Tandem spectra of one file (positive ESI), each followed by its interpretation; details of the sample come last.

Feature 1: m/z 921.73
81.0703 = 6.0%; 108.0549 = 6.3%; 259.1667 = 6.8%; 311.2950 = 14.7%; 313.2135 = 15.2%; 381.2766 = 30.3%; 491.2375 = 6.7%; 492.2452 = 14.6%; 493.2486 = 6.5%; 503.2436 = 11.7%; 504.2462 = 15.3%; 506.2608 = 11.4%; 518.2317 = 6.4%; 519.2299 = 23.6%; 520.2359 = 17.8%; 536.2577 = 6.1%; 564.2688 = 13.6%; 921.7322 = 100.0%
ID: Small ions: 81.0703 C6H9+. No formula scored well. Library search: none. Elutes at 10.6 min.

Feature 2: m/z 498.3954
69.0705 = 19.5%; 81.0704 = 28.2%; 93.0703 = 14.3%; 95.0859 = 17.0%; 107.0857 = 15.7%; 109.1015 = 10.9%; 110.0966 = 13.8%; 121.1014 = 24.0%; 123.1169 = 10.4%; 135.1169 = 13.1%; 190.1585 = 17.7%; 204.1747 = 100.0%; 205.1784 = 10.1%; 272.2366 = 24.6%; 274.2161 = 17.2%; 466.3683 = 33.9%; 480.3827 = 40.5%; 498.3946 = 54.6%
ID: Small ions: 110.0966 C7H12N+, 109.1015 C8H13+, 107.0857 C8H11+, 95.0859 C7H11+, 93.0703 C7H9+, 81.0704 C6H9+. No formula scored well. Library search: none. Elutes at 10.5 min.

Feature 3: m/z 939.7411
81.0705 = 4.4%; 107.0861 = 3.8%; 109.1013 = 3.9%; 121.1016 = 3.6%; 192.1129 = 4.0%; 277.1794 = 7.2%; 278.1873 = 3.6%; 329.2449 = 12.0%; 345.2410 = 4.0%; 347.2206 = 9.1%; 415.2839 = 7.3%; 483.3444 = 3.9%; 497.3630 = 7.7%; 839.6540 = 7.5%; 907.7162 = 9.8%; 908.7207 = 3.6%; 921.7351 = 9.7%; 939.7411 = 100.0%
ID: Small ions: 109.1013 C8H13+, 107.0861 C8H11+, 81.0705 C6H9+. No formula scored well. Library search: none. Elutes at 10.3 min.

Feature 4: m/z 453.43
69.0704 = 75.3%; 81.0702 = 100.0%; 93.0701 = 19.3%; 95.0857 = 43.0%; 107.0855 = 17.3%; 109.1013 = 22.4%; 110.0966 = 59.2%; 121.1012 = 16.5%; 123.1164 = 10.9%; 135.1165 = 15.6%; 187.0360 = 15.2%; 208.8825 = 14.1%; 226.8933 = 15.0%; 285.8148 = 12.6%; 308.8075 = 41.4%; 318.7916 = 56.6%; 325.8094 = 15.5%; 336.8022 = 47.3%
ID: Small ions: 110.0966 C7H12N+, 109.1013 C8H13+, 107.0855 C8H11+, 95.0857 C7H11+, 93.0701 C7H9+, 81.0702 C6H9+, 69.0704 C5H9+. No formula scored well. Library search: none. Elutes at 10.5 min.

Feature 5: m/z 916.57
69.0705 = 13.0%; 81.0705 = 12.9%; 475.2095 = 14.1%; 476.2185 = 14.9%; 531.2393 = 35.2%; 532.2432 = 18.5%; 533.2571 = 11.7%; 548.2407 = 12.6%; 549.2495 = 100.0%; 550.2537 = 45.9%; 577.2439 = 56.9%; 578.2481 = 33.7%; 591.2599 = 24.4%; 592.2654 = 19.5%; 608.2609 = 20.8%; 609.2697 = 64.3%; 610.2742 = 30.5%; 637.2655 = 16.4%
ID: Small ions: 81.0705 C6H9+, 69.0705 C5H9+. No formula scored well. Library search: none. Elutes at 10.5 min.

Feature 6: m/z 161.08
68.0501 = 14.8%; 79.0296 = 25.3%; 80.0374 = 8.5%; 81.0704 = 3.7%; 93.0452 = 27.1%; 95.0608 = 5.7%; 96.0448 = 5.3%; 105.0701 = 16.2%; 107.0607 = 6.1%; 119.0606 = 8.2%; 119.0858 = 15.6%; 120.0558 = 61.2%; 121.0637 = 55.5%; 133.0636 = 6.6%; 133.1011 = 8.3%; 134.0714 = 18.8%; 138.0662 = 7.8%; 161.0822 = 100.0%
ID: Small ions: 107.0607 C6H7N2+, 96.0448 C5H6NO+, 95.0608 C5H7N2+, 93.0452 C5H5N2+, 81.0704 C6H9+, 79.0296 C4H3N2+, 68.0501 C4H6N+. No formula scored well. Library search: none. Elutes at 10.3 min.

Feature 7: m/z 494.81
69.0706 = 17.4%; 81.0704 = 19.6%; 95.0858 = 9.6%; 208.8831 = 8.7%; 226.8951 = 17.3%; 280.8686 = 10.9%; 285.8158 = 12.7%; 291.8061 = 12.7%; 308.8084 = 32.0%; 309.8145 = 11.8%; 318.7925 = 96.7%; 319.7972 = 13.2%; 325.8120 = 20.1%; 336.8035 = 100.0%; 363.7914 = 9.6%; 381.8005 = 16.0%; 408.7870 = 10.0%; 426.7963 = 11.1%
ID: Reads as inorganic or metal-containing ion. Elutes at 10.6 min.

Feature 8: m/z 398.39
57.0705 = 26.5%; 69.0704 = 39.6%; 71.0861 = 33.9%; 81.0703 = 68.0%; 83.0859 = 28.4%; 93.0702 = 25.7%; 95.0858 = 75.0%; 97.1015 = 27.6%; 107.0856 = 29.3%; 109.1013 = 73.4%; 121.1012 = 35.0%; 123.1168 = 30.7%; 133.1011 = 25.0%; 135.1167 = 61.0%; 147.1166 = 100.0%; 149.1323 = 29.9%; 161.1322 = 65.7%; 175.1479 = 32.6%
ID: Small ions: 161.1322 C12H17+, 149.1323 C11H17+, 109.1013 C8H13+, 107.0856 C8H11+, 95.0858 C7H11+, 81.0703 C6H9+, 71.0861 C5H11+, 69.0704 C5H9+. No formula scored well. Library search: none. Elutes at 10.3 min.

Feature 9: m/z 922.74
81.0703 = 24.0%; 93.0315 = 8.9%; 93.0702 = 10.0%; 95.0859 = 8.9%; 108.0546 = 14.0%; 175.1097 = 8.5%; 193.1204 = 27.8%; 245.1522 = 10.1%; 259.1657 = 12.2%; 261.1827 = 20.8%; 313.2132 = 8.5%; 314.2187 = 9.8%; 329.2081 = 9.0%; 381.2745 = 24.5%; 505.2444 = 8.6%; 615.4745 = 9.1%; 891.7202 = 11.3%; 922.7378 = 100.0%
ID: Small ions: 95.0859 C7H11+, 93.0702 C7H9+, 81.0703 C6H9+. No formula scored well. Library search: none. Elutes at 10.5 min.

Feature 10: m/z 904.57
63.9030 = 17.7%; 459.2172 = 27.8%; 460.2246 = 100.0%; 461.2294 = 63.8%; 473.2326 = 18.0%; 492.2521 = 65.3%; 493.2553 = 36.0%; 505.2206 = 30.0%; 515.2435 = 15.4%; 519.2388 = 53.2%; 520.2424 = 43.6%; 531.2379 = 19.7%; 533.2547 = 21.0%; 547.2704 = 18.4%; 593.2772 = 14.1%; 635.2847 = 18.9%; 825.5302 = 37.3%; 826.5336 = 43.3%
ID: Likely formula C55H74N4O7 ([M+H]+, ion C55H75N4O7+). What was isolated is the M+1 isotope of that ion. Elutes at 10.7 min.

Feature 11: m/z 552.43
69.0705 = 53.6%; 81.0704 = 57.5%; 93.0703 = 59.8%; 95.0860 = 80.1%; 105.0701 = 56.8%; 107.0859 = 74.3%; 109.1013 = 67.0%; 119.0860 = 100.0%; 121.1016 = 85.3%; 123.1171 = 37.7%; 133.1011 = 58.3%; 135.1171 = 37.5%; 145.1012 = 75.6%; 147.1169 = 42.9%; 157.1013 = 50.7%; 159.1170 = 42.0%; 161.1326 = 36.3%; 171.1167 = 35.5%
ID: Small ions: 119.0860 C9H11+, 109.1013 C8H13+, 107.0859 C8H11+, 105.0701 C8H9+, 95.0860 C7H11+, 93.0703 C7H9+, 81.0704 C6H9+, 69.0705 C5H9+. No formula scored well. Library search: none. Elutes at 10.6 min.

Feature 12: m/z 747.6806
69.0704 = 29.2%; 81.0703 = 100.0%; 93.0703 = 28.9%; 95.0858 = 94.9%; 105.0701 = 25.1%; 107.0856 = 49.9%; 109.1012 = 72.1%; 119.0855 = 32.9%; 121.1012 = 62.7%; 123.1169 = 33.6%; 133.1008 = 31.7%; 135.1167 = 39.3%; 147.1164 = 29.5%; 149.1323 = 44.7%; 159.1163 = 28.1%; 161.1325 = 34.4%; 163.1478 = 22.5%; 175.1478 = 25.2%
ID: Small ions: 161.1325 C12H17+, 149.1323 C11H17+, 119.0855 C9H11+, 109.1012 C8H13+, 107.0856 C8H11+, 95.0858 C7H11+, 81.0703 C6H9+, 69.0704 C5H9+. No formula scored well. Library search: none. Elutes at 10.3 min.

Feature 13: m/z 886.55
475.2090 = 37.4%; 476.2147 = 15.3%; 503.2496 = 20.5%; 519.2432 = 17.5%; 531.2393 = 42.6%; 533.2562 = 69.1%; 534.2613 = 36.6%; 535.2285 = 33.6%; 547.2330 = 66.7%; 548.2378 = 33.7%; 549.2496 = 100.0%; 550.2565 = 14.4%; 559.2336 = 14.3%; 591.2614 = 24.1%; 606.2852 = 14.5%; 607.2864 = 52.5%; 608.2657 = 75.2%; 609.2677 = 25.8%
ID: No formula scored well. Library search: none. Elutes at 10.4 min.

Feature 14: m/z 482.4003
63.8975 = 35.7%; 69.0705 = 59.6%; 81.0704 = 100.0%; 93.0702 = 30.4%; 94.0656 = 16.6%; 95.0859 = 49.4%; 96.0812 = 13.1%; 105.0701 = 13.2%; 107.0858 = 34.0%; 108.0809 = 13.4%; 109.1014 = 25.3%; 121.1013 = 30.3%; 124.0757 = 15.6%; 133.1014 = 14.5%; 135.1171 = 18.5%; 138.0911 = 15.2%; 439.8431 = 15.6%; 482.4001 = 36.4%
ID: Small ions: 124.0757 C7H10NO+, 109.1014 C8H13+, 107.0858 C8H11+, 95.0859 C7H11+, 94.0656 C6H8N+, 93.0702 C7H9+, 81.0704 C6H9+, 69.0705 C5H9+. No formula scored well. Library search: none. Elutes at 10.5 min.

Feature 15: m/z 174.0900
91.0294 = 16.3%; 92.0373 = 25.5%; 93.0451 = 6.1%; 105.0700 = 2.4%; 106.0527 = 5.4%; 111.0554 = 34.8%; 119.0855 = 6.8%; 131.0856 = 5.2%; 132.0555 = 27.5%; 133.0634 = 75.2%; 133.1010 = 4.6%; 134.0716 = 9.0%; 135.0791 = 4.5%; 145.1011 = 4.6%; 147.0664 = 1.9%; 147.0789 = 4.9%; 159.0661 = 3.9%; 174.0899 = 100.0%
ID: Small ions: 134.0716 C7H8N3+, 132.0555 C7H6N3+, 131.0856 C10H11+, 119.0855 C9H11+. No formula scored well. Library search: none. Elutes at 10.6 min.

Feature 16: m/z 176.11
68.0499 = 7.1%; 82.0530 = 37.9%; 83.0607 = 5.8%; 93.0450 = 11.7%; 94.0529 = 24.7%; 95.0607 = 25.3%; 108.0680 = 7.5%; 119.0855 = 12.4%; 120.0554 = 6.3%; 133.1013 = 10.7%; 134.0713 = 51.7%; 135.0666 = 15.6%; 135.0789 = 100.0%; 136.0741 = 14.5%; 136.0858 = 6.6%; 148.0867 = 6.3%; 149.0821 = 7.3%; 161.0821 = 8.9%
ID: No formula scored well. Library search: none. Elutes at 10.7 min.

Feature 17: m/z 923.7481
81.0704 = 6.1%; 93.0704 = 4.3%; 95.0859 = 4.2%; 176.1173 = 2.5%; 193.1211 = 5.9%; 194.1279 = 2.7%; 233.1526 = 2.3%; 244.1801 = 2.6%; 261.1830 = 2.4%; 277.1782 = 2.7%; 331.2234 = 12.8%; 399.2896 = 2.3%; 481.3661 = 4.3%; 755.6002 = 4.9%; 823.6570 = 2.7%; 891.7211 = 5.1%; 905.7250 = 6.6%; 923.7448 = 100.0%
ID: Small ions: 95.0859 C7H11+, 93.0704 C7H9+, 81.0704 C6H9+. No formula scored well. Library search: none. Elutes at 10.3 min.

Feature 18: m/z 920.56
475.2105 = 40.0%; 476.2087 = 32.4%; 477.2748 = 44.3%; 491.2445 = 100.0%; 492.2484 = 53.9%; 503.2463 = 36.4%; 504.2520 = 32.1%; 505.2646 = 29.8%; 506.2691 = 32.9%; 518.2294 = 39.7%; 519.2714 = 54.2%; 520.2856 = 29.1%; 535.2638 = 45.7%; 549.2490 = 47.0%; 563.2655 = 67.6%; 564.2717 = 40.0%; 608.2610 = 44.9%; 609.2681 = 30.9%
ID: Tentative composition C55H75N4O8+. What was isolated is the M+1 isotope of that ion. Elutes at 10.5 min.

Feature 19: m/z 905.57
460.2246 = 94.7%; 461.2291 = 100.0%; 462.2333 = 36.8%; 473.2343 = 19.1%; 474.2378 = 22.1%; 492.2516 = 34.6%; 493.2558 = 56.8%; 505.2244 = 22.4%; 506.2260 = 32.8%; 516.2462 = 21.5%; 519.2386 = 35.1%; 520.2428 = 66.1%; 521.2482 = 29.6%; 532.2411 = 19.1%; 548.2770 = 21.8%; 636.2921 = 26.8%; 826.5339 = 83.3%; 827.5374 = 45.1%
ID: Likely formula C55H74N4O7 ([M+H]+, ion C55H75N4O7+). What was isolated is the M+2 isotope of that ion. Elutes at 10.7 min.

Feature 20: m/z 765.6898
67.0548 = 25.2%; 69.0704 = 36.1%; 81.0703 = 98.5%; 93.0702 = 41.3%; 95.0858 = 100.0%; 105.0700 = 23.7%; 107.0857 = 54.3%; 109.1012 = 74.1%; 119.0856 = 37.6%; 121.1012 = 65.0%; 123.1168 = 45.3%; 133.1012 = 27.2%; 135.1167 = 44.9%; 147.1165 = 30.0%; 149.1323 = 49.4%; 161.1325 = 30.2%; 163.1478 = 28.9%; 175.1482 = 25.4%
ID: Small ions: 149.1323 C11H17+, 119.0856 C9H11+, 109.1012 C8H13+, 107.0857 C8H11+, 95.0858 C7H11+, 93.0702 C7H9+, 81.0703 C6H9+, 69.0704 C5H9+. No formula scored well. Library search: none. Elutes at 10.3 min.

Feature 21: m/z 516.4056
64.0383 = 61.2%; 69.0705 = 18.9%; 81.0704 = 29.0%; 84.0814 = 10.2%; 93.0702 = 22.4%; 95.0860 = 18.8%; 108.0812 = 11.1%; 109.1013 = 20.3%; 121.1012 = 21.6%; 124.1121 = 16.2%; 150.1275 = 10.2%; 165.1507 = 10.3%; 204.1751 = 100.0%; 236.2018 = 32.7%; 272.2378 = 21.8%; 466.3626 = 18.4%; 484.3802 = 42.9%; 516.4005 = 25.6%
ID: Small ions: 124.1121 C8H14N+, 109.1013 C8H13+, 108.0812 C7H10N+, 95.0860 C7H11+, 93.0702 C7H9+, 84.0814 C5H10N+, 81.0704 C6H9+, 69.0705 C5H9+. No formula scored well. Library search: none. Elutes at 10.6 min.

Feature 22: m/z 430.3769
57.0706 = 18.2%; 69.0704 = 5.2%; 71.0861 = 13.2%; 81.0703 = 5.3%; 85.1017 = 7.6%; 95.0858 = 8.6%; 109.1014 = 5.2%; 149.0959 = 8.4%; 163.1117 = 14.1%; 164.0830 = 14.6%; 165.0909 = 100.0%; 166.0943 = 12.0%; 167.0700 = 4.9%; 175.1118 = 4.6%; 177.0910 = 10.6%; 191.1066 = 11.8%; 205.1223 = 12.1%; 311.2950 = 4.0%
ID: Small ions: 163.1117 C11H15O+, 149.0959 C10H13O+, 109.1014 C8H13+, 95.0858 C7H11+, 85.1017 C6H13+, 81.0703 C6H9+, 71.0861 C5H11+, 69.0704 C5H9+. No formula scored well. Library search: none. Elutes at 10.3 min.

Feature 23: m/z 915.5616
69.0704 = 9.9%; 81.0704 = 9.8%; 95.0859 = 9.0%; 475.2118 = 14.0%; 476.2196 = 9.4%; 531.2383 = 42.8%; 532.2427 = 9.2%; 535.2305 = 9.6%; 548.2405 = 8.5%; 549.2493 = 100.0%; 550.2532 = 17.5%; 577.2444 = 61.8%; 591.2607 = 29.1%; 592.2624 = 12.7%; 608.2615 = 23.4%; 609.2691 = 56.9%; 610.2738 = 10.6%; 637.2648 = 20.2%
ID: Small ions: 95.0859 C7H11+, 81.0704 C6H9+, 69.0704 C5H9+. No formula scored well. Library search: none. Elutes at 10.4 min.

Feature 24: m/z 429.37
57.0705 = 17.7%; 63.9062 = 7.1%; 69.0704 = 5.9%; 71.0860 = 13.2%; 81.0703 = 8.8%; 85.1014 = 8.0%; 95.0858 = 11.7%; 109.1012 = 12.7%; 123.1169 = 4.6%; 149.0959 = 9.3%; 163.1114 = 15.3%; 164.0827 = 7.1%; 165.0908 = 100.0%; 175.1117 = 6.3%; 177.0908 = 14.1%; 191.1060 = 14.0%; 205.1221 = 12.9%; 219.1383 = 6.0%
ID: Small ions: 149.0959 C10H13O+, 109.1012 C8H13+, 95.0858 C7H11+, 85.1014 C6H13+, 81.0703 C6H9+, 71.0860 C5H11+, 69.0704 C5H9+, 57.0705 C4H9+. No formula scored well. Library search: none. Elutes at 10.3 min.

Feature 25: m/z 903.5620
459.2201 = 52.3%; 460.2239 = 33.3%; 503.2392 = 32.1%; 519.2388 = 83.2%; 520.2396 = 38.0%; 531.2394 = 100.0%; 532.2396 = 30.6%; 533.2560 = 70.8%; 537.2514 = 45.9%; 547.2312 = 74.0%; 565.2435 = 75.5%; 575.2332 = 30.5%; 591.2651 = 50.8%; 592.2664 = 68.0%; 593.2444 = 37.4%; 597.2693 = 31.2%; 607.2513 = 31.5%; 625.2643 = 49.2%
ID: No formula scored well. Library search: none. Elutes at 10.4 min.

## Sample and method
Species: Euphorbiaceae
Mass spectrometer: Q-Exactive Plus
Preparation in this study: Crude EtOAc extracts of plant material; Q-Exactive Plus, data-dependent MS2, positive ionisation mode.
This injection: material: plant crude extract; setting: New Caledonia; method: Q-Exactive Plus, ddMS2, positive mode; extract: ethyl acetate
Title: New Caledonian Euphorbiaceae part1
